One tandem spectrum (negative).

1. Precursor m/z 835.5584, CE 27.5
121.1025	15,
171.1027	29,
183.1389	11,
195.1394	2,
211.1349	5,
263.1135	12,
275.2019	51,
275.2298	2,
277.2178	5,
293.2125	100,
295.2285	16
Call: Low-mass fragments fit 171.1027 C9H15O3-, 121.1025 C9H13-.

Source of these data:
Species named by the depositors: Coptis chinensis
Instrument: Q Exactive
Data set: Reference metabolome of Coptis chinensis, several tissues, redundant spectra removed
